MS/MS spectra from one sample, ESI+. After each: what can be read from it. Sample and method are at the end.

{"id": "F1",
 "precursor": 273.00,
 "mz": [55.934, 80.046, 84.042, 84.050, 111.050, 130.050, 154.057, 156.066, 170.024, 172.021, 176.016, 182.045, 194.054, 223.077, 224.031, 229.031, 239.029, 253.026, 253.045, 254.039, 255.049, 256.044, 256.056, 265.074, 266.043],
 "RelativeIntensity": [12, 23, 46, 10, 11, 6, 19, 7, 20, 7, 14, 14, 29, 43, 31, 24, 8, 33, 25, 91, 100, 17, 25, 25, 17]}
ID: Likely inorganic or metal-containing ion. This scan alone may not settle the call. Observed at 4.4 min.

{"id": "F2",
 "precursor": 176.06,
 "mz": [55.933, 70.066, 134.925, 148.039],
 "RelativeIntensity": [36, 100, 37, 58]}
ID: Likely inorganic or metal-containing ion. This scan alone may not settle the call. Observed at 4.4 min.

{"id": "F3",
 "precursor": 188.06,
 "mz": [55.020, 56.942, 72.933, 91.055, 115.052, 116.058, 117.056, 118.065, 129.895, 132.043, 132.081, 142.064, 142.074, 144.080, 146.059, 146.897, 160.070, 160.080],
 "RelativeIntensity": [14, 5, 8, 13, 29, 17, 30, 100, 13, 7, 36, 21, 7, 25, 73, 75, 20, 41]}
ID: Likely inorganic or metal-containing ion. This scan alone may not settle the call. Observed at 4.4 min.

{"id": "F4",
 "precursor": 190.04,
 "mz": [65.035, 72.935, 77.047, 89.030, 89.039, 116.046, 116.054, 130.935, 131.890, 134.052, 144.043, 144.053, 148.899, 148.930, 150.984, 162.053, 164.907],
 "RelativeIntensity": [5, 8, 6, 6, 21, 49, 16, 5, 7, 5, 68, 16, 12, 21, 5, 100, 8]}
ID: Likely inorganic or metal-containing ion. This scan alone may not settle the call. Observed at 4.4 min.

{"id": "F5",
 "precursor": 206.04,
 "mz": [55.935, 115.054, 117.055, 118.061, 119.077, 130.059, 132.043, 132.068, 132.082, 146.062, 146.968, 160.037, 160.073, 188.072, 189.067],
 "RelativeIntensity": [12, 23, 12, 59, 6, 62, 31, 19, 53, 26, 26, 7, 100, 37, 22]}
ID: Likely inorganic or metal-containing ion. This scan alone may not settle the call. The spectrum may be mixed. Observed at 4.4 min.

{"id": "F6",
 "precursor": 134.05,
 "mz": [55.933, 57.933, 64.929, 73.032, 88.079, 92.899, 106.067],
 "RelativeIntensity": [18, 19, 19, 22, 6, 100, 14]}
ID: Likely inorganic or metal-containing ion. This scan alone may not settle the call. Observed at 4.4 min.

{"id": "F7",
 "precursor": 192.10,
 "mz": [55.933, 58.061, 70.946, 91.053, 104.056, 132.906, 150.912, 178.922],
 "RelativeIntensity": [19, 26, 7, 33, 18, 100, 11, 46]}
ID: Likely inorganic or metal-containing ion. This scan alone may not settle the call. Observed at 4.4 min.

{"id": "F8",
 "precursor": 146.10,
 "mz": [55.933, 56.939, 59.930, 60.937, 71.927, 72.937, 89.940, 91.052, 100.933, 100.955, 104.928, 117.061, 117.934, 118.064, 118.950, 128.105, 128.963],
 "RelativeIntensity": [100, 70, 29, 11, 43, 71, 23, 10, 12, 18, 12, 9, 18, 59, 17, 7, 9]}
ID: Likely inorganic or metal-containing ion. Observed at 4.4 min.

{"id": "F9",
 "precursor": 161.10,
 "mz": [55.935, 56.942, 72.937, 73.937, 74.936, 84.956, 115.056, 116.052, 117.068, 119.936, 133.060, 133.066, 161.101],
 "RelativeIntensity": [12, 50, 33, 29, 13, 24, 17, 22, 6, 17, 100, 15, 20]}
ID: Likely inorganic or metal-containing ion. This scan alone may not settle the call. Observed at 4.4 min.

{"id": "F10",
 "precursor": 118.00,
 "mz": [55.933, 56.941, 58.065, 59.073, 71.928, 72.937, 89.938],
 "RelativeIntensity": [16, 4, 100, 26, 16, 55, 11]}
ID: Likely inorganic or metal-containing ion. Observed at 4.4 min.

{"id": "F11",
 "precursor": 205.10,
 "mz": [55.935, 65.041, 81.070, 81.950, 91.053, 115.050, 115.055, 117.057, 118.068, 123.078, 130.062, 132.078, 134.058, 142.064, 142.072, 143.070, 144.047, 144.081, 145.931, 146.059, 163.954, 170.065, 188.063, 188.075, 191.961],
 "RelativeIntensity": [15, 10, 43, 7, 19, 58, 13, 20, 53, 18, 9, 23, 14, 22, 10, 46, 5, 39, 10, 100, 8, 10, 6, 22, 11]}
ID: Likely inorganic or metal-containing ion. This scan alone may not settle the call. Observed at 4.4 min.

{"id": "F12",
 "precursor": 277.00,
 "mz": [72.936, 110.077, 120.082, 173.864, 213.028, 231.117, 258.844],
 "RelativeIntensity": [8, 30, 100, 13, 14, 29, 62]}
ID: Likely inorganic or metal-containing ion. This scan alone may not settle the call. Observed at 4.4 min.

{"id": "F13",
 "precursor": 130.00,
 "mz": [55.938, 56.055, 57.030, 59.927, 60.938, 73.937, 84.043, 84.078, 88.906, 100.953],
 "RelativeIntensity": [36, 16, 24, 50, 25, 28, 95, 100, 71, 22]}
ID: Likely inorganic or metal-containing ion. This scan alone may not settle the call. Observed at 4.4 min.

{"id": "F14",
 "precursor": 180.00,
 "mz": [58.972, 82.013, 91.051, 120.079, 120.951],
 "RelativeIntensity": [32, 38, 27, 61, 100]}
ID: Likely inorganic or metal-containing ion. This scan alone may not settle the call. Observed at 4.4 min.

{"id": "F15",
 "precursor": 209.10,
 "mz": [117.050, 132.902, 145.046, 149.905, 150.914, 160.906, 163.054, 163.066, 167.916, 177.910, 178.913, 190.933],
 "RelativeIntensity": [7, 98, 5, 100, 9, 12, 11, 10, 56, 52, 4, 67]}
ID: Likely inorganic or metal-containing ion. Observed at 4.4 min.

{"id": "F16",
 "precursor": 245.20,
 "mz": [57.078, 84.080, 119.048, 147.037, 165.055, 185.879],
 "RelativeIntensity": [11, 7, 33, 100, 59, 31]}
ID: Likely inorganic or metal-containing ion. This scan alone may not settle the call. Observed at 4.4 min.

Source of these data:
Organism: Mus musculus
Acquired on: ABI Sciex 5600 TripleTOF
Preparation in this study: Serum extracted with 4 volumes cold methanol with deuterated internal standards, dried, redissolved in 10% acetonitrile; reversed-phase UPLC BEH C18, ABI Sciex 5600 TripleTOF.
This injection: material: serum; genotype: wild type; treatment: none (chow diet); chromatography: Reversed phase; ACQUITY UPLC BEH C18 (100 x 2.1mm,1.7um)
Title: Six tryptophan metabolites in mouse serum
